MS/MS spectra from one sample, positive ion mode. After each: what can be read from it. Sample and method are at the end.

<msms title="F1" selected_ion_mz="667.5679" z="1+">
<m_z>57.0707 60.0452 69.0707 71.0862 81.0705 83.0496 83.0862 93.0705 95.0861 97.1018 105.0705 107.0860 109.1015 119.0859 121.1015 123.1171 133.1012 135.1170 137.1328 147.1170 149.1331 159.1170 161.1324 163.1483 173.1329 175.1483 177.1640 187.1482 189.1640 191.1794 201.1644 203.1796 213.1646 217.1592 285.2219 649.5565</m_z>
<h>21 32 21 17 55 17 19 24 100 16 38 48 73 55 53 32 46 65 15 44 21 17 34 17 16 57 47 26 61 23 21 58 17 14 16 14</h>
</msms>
Fragments with one fitting formula: 173.1329 C13H17+, 163.1483 C12H19+, 149.1331 C11H17+, 137.1328 C10H17+, 119.0859 C9H11+, 109.1015 C8H13+, 107.0860 C8H11+, 105.0705 C8H9+, 97.1018 C7H13+, 95.0861 C7H11+, 93.0705 C7H9+, 83.0862 C6H11+, 81.0705 C6H9+, 71.0862 C5H11+, 69.0707 C5H9+, 60.0452 C2H6NO+, 57.0707 C4H9+. RT 618 s.

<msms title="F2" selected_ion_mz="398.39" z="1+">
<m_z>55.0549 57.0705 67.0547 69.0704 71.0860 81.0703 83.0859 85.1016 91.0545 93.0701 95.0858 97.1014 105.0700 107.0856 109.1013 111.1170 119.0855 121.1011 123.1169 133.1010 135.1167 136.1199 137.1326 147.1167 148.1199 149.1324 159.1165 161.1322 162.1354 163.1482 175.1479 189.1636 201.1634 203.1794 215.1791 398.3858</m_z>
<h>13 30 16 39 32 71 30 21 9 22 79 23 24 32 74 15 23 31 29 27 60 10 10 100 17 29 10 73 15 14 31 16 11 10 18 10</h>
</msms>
Fragments with one fitting formula: 137.1326 C10H17+, 119.0855 C9H11+, 111.1170 C8H15+, 109.1013 C8H13+, 107.0856 C8H11+, 105.0700 C8H9+, 97.1014 C7H13+, 95.0858 C7H11+, 93.0701 C7H9+, 91.0545 C7H7+, 85.1016 C6H13+, 83.0859 C6H11+, 81.0703 C6H9+, 71.0860 C5H11+, 69.0704 C5H9+, 67.0547 C5H7+, 57.0705 C4H9+, 55.0549 C4H7+. RT 630 s.

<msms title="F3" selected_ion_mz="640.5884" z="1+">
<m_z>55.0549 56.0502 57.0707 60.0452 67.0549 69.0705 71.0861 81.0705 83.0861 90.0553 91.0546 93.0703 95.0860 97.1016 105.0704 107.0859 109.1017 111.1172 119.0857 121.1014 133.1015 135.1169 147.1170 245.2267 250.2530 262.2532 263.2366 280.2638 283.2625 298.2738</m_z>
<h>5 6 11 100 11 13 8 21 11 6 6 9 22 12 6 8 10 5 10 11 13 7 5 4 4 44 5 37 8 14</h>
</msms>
Fragments with one fitting formula: 119.0857 C9H11+, 109.1017 C8H13+, 107.0859 C8H11+, 105.0704 C8H9+, 97.1016 C7H13+, 95.0860 C7H11+, 93.0703 C7H9+, 91.0546 C7H7+, 90.0553 C3H8NO2+, 83.0861 C6H11+, 81.0705 C6H9+, 71.0861 C5H11+, 69.0705 C5H9+, 67.0549 C5H7+, 60.0452 C2H6NO+, 57.0707 C4H9+, 56.0502 C3H6N+. RT 660 s.

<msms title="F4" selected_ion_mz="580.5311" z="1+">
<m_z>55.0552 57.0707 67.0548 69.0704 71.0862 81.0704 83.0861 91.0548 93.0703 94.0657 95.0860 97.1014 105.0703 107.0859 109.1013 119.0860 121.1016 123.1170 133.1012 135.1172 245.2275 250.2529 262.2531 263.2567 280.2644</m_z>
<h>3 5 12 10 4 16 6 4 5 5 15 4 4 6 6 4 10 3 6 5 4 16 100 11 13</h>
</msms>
Fragments with one fitting formula: 109.1013 C8H13+, 107.0859 C8H11+, 95.0860 C7H11+, 94.0657 C6H8N+, 83.0861 C6H11+, 81.0704 C6H9+, 69.0704 C5H9+, 67.0548 C5H7+, 57.0707 C4H9+. RT 602 s.

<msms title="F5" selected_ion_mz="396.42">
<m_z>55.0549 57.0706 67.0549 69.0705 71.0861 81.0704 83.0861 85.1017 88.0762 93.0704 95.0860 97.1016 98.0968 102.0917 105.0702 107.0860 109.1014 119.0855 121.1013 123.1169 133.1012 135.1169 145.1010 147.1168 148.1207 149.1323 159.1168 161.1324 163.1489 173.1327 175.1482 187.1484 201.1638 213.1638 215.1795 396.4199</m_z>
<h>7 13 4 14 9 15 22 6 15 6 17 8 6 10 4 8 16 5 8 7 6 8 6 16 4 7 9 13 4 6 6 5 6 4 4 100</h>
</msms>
Fragments with one fitting formula: 163.1489 C12H19+, 119.0855 C9H11+, 109.1014 C8H13+, 107.0860 C8H11+, 105.0702 C8H9+, 98.0968 C6H12N+, 97.1016 C7H13+, 95.0860 C7H11+, 93.0704 C7H9+, 88.0762 C4H10NO+, 85.1017 C6H13+, 83.0861 C6H11+, 81.0704 C6H9+, 71.0861 C5H11+, 69.0705 C5H9+, 67.0549 C5H7+, 57.0706 C4H9+, 55.0549 C4H7+. RT 605 s.

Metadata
Source: Euphorbiaceae
MS platform: Q-Exactive Plus
Preparation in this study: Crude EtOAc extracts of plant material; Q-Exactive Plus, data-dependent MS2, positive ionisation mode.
Setting: New Caledonia
Method: Q-Exactive Plus, ddMS2, positive mode
Extract: ethyl acetate
Material: plant crude extract
Dataset: New Caledonian Euphorbiaceae part1
Keywords: euphorbiaceae, new-caledonia
